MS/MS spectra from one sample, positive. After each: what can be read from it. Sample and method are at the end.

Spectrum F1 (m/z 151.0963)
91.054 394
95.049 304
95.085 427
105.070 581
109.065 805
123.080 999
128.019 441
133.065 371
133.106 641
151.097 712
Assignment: Best ion formula, uncertain: C6H15O4+. Some main peaks are unassigned, so the spectrum may be mixed. Eluted at 0.5 min.

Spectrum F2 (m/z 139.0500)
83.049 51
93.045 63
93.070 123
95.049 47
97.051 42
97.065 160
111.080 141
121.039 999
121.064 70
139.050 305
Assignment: [M+H]+ of C6H6N2O2; best candidate, uncertain: Urocanic acid, O=C(O)C=Cc1cnc[nH]1. Eluted at 0.5 min.
Peaks: m/z 83.049 C5H7O+ loss of CN2O; m/z 93.045 C5H5N2+ loss of CH2O2; m/z 121.039 C6H5N2O+ loss of H2O; m/z 139.050 precursor
Possible structures for C6H6N2O2 [M+H]+ (probability): Urocanic acid, O=C(O)C=Cc1cnc[nH]1: 0.65; none of these: 0.35

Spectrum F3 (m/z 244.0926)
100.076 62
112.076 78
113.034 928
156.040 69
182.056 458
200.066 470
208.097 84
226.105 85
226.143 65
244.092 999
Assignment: Best ion formula, uncertain: C9H14N3O5+. A better scan would help confirm this. Eluted at 0.5 min.
Peaks: m/z 100.076 C5H10NO+; m/z 112.076 C6H10NO+; m/z 113.034 C4H5N2O2+; m/z 156.040 C5H6N3O3+ loss of C4H8O2; m/z 182.056 C7H8N3O3+ loss of C2H6O2; m/z 200.066 C7H10N3O4+ loss of C2H4O; m/z 244.092 precursor

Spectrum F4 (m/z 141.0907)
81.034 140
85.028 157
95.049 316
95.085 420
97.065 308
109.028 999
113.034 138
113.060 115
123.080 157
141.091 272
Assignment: Ion formula C8H13O2+; adduct and structure open. Eluted at 0.5 min.
Peaks: m/z 81.034 C5H5O+ loss of C3H8O; m/z 85.028 C4H5O2+ loss of C4H8; m/z 95.049 C6H7O+ loss of C2H6O; m/z 95.085 C7H11+ loss of CH2O2; m/z 97.065 C6H9O+ loss of C2H4O; m/z 113.060 C6H9O2+ loss of C2H4; m/z 123.080 C8H11O+ loss of H2O; m/z 141.091 precursor

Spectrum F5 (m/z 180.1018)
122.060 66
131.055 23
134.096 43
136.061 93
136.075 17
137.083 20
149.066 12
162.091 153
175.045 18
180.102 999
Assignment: Likely formula C10H13NO2 ([M+H]+, ion C10H14NO2+). Eluted at 0.5 min.
Peaks: m/z 122.060 C7H8NO+ loss of C3H6O; m/z 134.096 C9H12N+ loss of CH2O2; m/z 136.075 C8H10NO+ loss of C2H4O; m/z 137.083 C8H11NO+•; m/z 162.091 C10H12NO+ loss of H2O; m/z 180.102 precursor
Possible structures for C10H13NO2 [M+H]+ (probability): Maltoxazine, O=C1CCC2=C1N1CCCC1OC2: 0.06; CC(O)=C1CC(=O)C2=C1CCCN2: 0.04; none of these: 0.90

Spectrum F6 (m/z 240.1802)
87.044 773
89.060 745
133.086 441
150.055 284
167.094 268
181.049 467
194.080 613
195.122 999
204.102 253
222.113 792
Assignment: Best ion formula, uncertain: C10H26NO5+. Eluted at 0.5 min.

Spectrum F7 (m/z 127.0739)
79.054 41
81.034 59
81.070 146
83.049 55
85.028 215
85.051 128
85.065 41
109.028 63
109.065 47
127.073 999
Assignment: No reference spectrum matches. No confident formula. Fragments with one fitting formula: 109.065 C7H9O+, 85.065 C5H9O+, 85.028 C4H5O2+, 83.049 C5H7O+, 81.070 C6H9+, 81.034 C5H5O+, 79.054 C6H7+. Eluted at 0.5 min.

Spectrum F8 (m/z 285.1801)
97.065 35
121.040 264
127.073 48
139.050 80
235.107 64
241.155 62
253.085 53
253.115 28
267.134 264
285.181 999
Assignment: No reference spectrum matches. No confident formula. Fragments with one fitting formula: 139.050 C6H7N2O2+, 97.065 C6H9O+. Eluted at 0.5 min.

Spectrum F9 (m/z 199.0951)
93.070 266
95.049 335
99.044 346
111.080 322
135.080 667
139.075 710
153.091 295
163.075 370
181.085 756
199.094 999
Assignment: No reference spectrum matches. No confident formula. Precursor loses H2O to 181.085, 2 H2O to 163.075, C2H4O2 to 139.075, CH2O2 + H2O to 135.080. Fragments with one fitting formula: 153.091 C9H13O2+, 135.080 C9H11O+, 111.080 C7H11O+, 99.044 C5H7O2+, 95.049 C6H7O+, 93.070 C7H9+. Eluted at 0.5 min.

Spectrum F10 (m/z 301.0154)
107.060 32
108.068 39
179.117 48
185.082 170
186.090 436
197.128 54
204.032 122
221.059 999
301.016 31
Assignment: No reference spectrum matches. Candidate ion formulas, none certain: C10H10ClN4O3S+ (score 0.17, explains 83%). Precursor loses SO3 to 221.059. Eluted at 0.6 min.

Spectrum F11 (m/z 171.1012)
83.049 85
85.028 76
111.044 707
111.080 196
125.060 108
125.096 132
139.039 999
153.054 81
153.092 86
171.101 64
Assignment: Likely formula C9H14O3 ([M+H]+, ion C9H15O3+). Eluted at 0.6 min.
Peaks: m/z 83.049 C5H7O+ loss of C4H8O2; m/z 85.028 C4H5O2+ loss of C5H10O; m/z 111.044 C6H7O2+ loss of C3H8O; m/z 111.080 C7H11O+ loss of C2H4O2; m/z 125.060 C7H9O2+ loss of C2H6O; m/z 125.096 C8H13O+ loss of CH2O2; m/z 153.092 C9H13O2+ loss of H2O; m/z 171.101 precursor

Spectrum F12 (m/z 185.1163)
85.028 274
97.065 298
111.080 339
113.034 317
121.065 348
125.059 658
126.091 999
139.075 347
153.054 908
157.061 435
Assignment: Best ion formula, uncertain: C10H17O3+. A better scan would help confirm this. Eluted at 0.6 min.

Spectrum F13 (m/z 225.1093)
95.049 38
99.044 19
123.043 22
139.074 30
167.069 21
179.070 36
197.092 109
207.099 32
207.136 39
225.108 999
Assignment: Likely formula C10H18O4 ([M+Na]+, ion C10H18NaO4+). A better scan would help confirm this. Eluted at 0.7 min.
Peaks: m/z 95.049 C6H7O+; m/z 99.044 C5H7O2+; m/z 123.043 C7H7O2+; m/z 139.074 C8H11O2+ loss of C2H7NaO2; m/z 207.099 C10H16NaO3+ loss of H2O; m/z 225.108 precursor

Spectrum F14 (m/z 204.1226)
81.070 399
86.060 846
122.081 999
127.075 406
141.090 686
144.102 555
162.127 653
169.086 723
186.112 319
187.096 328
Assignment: Ion formula C9H18NO4+; adduct and structure open. A better scan would help confirm this. Eluted at 0.7 min.
Peaks: m/z 81.070 C6H9+; m/z 86.060 C4H8NO+; m/z 122.081 C4H12NO3+ loss of C5H6O; m/z 127.075 C7H11O2+ loss of C2H7NO2; m/z 141.090 C8H13O2+ loss of CH5NO2; m/z 144.102 C7H14NO2+ loss of C2H4O2; m/z 169.086 C9H13O3+ loss of H2O + NH3; m/z 186.112 C9H16NO3+ loss of H2O; m/z 187.096 C9H15O4+ loss of NH3

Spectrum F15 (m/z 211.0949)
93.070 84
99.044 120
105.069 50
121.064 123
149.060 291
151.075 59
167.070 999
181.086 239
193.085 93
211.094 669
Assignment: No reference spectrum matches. No confident formula. Precursor loses CH2O to 181.086. Fragments with one fitting formula: 167.070 C9H11O3+, 151.075 C9H11O2+, 121.064 C8H9O+, 99.044 C5H7O2+, 93.070 C7H9+. Eluted at 0.7 min.

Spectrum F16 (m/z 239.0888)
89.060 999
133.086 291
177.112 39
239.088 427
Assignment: Likely formula C10H16O5 ([M+Na]+, ion C10H16NaO5+). A better scan would help confirm this. Eluted at 0.7 min.
Peaks: m/z 89.060 C4H9O2+; m/z 133.086 C6H13O3+; m/z 239.088 precursor

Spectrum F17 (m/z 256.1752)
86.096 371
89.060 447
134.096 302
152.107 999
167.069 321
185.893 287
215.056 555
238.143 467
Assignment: Best ion formula, uncertain: C10H26NO6+. This ion alone may not settle the call. Eluted at 0.7 min.
Peaks: m/z 89.060 C4H9O2+; m/z 152.107 C9H14NO+

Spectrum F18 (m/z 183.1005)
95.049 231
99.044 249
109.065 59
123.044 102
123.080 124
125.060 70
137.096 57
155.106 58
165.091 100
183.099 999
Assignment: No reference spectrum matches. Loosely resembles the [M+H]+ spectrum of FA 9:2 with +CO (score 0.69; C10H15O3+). No confident formula. Precursor loses H2O to 165.091, CO to 155.106, CH2O2 to 137.096, C2H4O2 to 123.080. Fragments with one fitting formula: 155.106 C9H15O2+, 137.096 C9H13O+, 125.060 C7H9O2+, 123.080 C8H11O+, 123.044 C7H7O2+, 109.065 C7H9O+, 99.044 C5H7O2+, 95.049 C6H7O+. Eluted at 0.8 min.

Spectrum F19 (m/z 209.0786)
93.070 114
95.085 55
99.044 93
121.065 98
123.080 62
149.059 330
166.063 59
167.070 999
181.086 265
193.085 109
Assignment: Best ion formula, uncertain: C9H14NaO4+. This ion alone may not settle the call. Eluted at 0.8 min.
Peaks: m/z 93.070 C7H9+; m/z 95.085 C7H11+; m/z 99.044 C5H7O2+; m/z 121.065 C8H9O+ loss of CH5NaO3; m/z 123.080 C8H11O+ loss of CH3NaO3; m/z 149.059 C9H9O2+ loss of H5NaO2; m/z 167.070 C9H11O3+ loss of H3NaO

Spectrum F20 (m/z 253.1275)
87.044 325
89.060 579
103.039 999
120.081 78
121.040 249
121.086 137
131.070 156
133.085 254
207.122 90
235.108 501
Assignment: Ion formula C10H21O7+; adduct and structure open. A better scan would help confirm this. Eluted at 0.8 min.
Peaks: m/z 87.044 C4H7O2+; m/z 89.060 C4H9O2+; m/z 103.039 C4H7O3+; m/z 121.086 C5H13O3+; m/z 131.070 C6H11O3+; m/z 133.085 C6H13O3+; m/z 207.122 C9H19O5+ loss of CH2O2

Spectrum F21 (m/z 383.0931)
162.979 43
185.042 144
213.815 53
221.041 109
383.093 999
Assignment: [M+Na]+ of C15H20O10; a weak lead is COc1cc(C(=O)OC2OC(CO)C(O)C(O)C2O)cc(O)c1OC or something close to it. A better scan would help confirm this. Eluted at 0.8 min.
Peaks: m/z 185.042 C6H10NaO5+; m/z 221.041 C9H10NaO5+; m/z 383.093 precursor

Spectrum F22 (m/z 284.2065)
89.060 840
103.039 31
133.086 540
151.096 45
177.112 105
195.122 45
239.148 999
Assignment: [M+NH4]+ of C12H26O6; best candidate, uncertain: 3,6,9,12,15-Pentaoxaheptadecan-1-ol, CCOCCOCCOCCOCCOCCO. Class: Organooxygen compounds. Eluted at 0.8 min.
Peaks: m/z 89.060 C4H9O2+; m/z 133.086 C6H13O3+; m/z 151.096 C6H15O4+; m/z 195.122 C8H19O5+ loss of C4H11NO; m/z 239.148 C10H23O6+ loss of C2H7N
Possible structures for C12H26O6 [M+NH4]+ (probability): 3,6,9,12,15-Pentaoxaheptadecan-1-ol, CCOCCOCCOCCOCCOCCO: 0.55; none of these: 0.45

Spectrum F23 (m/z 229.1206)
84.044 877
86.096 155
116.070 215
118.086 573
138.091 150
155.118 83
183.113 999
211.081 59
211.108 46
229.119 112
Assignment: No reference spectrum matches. No confident formula. Fragments with one fitting formula: 86.096 C5H12N+. Eluted at 0.9 min.

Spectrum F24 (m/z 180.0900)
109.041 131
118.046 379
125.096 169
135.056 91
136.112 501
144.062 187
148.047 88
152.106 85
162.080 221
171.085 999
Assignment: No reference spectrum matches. No confident formula. Precursor loses H2O to 162.080. Eluted at 0.9 min.

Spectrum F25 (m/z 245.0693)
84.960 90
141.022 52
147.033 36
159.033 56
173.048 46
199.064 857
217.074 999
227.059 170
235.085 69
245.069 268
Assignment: Reads as metal adduct ion. Eluted at 0.9 min.

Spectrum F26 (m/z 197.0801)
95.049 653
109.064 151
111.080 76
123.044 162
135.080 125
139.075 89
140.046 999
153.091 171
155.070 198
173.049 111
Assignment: Likely formula C10H12O4 ([M+H]+, ion C10H13O4+). Eluted at 0.9 min.
Peaks: m/z 95.049 C6H7O+; m/z 109.064 C7H9O+ loss of C3H4O3; m/z 111.080 C7H11O+ loss of C3H2O3; m/z 123.044 C7H7O2+ loss of C3H6O2; m/z 135.080 C9H11O+ loss of CH2O3; m/z 139.075 C8H11O2+ loss of C2H2O2; m/z 140.046 C7H8O3+•; m/z 153.091 C9H13O2+ loss of CO2; m/z 155.070 C8H11O3+ loss of C2H2O
Possible structures for C10H12O4 [M+H]+ (probability): 3',5'-Dimethoxy-4'-hydroxyacetophenone, COc1cc(C(C)=O)cc(OC)c1O: 0.10; none of these: 0.90

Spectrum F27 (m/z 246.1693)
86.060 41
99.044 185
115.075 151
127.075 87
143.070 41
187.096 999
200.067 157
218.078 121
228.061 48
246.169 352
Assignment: Likely formula C12H24NO4 ([M]+, ion C12H24NO4+). Eluted at 1.0 min.
Peaks: m/z 86.060 C4H8NO+; m/z 99.044 C5H7O2+; m/z 115.075 C6H11O2+; m/z 127.075 C7H11O2+; m/z 143.070 C7H11O3+; m/z 187.096 C9H15O4+ loss of C3H9N; m/z 246.169 precursor

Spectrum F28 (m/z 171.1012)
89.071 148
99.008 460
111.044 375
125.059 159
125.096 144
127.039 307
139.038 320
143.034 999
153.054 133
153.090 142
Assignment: Likely formula C9H14O3 ([M+H]+, ion C9H15O3+). Eluted at 1.0 min.
Peaks: m/z 99.008 C4H3O3+ loss of C5H12; m/z 111.044 C6H7O2+ loss of C3H8O; m/z 125.059 C7H9O2+ loss of C2H6O; m/z 125.096 C8H13O+ loss of CH2O2; m/z 127.039 C6H7O3+ loss of C3H8; m/z 153.090 C9H13O2+ loss of H2O
Possible structures for C9H14O3 [M+H]+ (probability): 4-hydroxybut-2-enyl 2-methylbut-2-enoate, CC=C(C)C(=O)OCC=CCO: 0.16; 4-hydroxybut-2-enyl 3-methylbut-2-enoate, CC(C)=CC(=O)OCC=CCO: 0.07; 2-(Diethoxymethyl)furan, CCOC(OCC)c1ccco1: 0.04; none of these: 0.73

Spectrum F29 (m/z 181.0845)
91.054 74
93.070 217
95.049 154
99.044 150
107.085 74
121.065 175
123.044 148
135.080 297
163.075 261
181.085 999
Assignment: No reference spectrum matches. No confident formula. Precursor loses H2O to 163.075, CH2O2 to 135.080, C2H4O2 to 121.065, C2H2O3 to 107.085. Fragments with one fitting formula: 135.080 C9H11O+, 123.044 C7H7O2+, 121.065 C8H9O+, 107.085 C8H11+, 99.044 C5H7O2+, 95.049 C6H7O+, 93.070 C7H9+, 91.054 C7H7+. Eluted at 1.1 min.

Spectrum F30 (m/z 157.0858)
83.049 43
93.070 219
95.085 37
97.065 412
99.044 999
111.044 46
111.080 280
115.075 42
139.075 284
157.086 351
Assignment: Ion formula C8H13O3+; adduct and structure open. A better scan would help confirm this. Eluted at 1.1 min.
Peaks: m/z 83.049 C5H7O+ loss of C3H6O2; m/z 93.070 C7H9+ loss of CH2O2 + H2O; m/z 97.065 C6H9O+ loss of C2H4O2; m/z 99.044 C5H7O2+ loss of C3H6O; m/z 111.044 C6H7O2+ loss of C2H6O; m/z 111.080 C7H11O+ loss of CH2O2; m/z 115.075 C6H11O2+ loss of C2H2O; m/z 139.075 C8H11O2+ loss of H2O; m/z 157.086 precursor

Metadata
Source given for the study: Homo sapiens
Mass spectrometer: Q Exactive
Material: surface swab
Extract: ethanol
Setting: house
Study: Homechem LCMS data
MassIVE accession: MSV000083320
